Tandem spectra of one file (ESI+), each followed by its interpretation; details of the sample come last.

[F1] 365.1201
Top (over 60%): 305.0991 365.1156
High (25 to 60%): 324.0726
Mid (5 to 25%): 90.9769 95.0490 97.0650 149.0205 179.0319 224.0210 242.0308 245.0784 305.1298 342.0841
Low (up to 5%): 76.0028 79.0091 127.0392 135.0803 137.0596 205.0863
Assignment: Precursor loses C2H4O2 to 305.0991. RT = 3.4 min

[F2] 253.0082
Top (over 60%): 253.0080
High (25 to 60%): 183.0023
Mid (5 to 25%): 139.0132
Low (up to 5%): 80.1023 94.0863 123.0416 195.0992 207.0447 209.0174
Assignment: Peaks explained: 209.0174 C4H11NaO6P+, 183.0023 C2H9NaO6P+, 123.0416 C5H8NaO2+. Tentative composition C5H11NaO8P+. RT = 3.4 min

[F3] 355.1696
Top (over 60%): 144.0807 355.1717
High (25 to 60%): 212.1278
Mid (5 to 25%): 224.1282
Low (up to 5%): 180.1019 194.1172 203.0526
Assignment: Formula candidates: C13H27N2O9+, score 0.14. RT = 3.5 min

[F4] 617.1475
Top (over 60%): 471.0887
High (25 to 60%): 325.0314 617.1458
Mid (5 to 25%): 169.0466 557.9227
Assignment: Assigned ions: 471.0887 C21H20NaO11+, 325.0314 C15H10NaO7+, 169.0466 C6H10NaO4+. C27H30NaO15+; most likely C27H30O15 as [M+Na]+. No structure assigned. Likely class: Flavonoids. RT = 3.5 min

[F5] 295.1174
Top (over 60%): 193.0493
High (25 to 60%): 295.1174
Mid (5 to 25%): 90.9766 158.9639
Low (up to 5%): 133.0282
Assignment: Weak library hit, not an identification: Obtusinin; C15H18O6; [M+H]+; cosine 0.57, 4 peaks. Formula candidates: C15H19O6+, score 0.63. Top candidate: [M+H]+ of C15H18O6. RT = 3.7 min

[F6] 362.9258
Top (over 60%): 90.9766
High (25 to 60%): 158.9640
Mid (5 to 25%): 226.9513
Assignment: Likely salt cluster ion: C5H5O10Na6+. RT = 4.2 min

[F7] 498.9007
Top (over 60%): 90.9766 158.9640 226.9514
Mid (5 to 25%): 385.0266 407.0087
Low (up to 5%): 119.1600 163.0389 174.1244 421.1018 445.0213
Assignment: Likely salt cluster ion: C7H3O10F6Na6+. RT = 4.2 min

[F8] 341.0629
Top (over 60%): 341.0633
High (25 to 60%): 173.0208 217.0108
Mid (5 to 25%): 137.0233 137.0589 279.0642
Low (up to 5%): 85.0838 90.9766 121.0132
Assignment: Peaks explained: 217.0108 C9H6NaO5+, 173.0208 C8H6NaO3+, 137.0589 C8H9O2+. [M+Na]+ of C16H14O7; a weak lead is SEK-4b, Cc1cc(O)cc2c1C(=O)CC(O)(Cc1cc(O)cc(=O)o1)O2 or something close to it. RT = 4.2 min.
Ranked candidates for C16H14O7 [M+Na]+: SEK-4b, Cc1cc(O)cc2c1C(=O)CC(O)(Cc1cc(O)cc(=O)o1)O2: 40% | Demethylsulochrin, COc1cc(O)cc(C(=O)O)c1C(=O)c1c(O)cc(C)cc1O: 6% | Lecanoric Acid, Cc1cc(OC(=O)c2c(C)cc(O)cc2O)cc(O)c1C(=O)O: 3% | not listed: 51%

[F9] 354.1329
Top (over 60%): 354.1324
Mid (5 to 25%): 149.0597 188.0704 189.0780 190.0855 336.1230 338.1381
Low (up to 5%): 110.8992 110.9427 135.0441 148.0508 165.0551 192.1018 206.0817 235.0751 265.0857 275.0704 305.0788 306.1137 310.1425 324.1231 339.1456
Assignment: Ion formula C20H20NO5+; adduct and structure open. RT = 4.2 min

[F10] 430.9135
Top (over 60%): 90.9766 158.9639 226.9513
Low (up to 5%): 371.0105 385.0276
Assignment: Likely salt cluster ion: C6H6O12Na7+. RT = 4.3 min

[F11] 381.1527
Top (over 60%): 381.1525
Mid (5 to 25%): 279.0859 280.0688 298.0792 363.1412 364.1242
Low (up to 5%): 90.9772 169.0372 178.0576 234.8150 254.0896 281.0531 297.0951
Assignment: [M+Na]+ of C18H22N4O4; best candidate, uncertain: aurantiomide B, CC(C)CC1(O)N=C(O)C(CCC(N)=O)n2c1nc1ccccc1c2=O. RT = 4.6 min.
Ranked candidates for C18H22N4O4 [M+Na]+: aurantiomide B, CC(C)CC1(O)N=C(O)C(CCC(N)=O)n2c1nc1ccccc1c2=O: 68% | not listed: 32%

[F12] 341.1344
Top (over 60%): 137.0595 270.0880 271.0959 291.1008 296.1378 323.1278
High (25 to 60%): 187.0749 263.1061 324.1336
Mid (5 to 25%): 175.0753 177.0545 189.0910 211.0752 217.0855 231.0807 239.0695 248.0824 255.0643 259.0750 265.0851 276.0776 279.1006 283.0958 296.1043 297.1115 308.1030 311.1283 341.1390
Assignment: Unknown. RT = 4.6 min

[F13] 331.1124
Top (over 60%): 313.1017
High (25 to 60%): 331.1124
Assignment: Precursor loses H2O to 313.1017. RT = 4.6 min

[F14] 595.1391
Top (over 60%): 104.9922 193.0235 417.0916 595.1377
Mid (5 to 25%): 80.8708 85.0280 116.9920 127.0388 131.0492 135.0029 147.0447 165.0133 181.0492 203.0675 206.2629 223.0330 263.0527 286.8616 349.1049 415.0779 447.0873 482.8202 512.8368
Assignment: Unknown. RT = 4.8 min

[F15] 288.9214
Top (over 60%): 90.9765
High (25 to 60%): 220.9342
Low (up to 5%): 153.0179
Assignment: Likely inorganic or metal-containing ion. RT = 4.8 min

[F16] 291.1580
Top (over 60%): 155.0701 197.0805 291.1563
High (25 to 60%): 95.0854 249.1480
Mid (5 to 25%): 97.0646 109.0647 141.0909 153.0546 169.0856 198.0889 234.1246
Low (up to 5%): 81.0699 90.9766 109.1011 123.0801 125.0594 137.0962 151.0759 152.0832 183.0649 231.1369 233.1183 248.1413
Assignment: Formula candidates: C17H23O4+, score 0.40. Precursor loses C2H2O to 249.1480. RT = 4.8 min

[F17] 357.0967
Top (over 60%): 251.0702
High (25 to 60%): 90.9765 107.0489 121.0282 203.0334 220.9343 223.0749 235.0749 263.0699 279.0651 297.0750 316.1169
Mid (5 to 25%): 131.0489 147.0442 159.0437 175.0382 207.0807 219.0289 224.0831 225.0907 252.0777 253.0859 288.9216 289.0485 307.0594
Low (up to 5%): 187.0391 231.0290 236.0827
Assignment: Peaks explained: 297.0750 C17H13O5+, 251.0702 C16H11O3+, 223.0749 C15H11O2+. [M+H]+ of C19H16O7; best candidate, uncertain: Butyrolactone II, COC(=O)C1(Cc2ccc(O)cc2)OC(=O)C(O)=C1c1ccc(O)cc1. RT = 4.9 min.
Ranked candidates for C19H16O7 [M+H]+: Butyrolactone II, COC(=O)C1(Cc2ccc(O)cc2)OC(=O)C(O)=C1c1ccc(O)cc1: 55% | tylopilusin D, COC(=O)C1(O)C(c2ccc(O)cc2)=C(O)C(=O)C1c1ccc(O)cc1: 6% | not listed: 39%

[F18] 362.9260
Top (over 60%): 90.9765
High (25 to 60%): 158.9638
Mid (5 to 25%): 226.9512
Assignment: Likely salt cluster ion: C5H5O10Na6+. RT = 5.0 min

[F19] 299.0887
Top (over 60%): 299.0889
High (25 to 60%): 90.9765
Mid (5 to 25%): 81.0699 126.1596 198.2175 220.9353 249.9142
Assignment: Ion formula C15H16NaO5+; adduct and structure open. This ion alone may not settle the call. RT = 5.0 min

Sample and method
MS platform: Q Exactive
Treatment: post-column sodium acetate
Material: NIH natural product standard mixture
Dataset: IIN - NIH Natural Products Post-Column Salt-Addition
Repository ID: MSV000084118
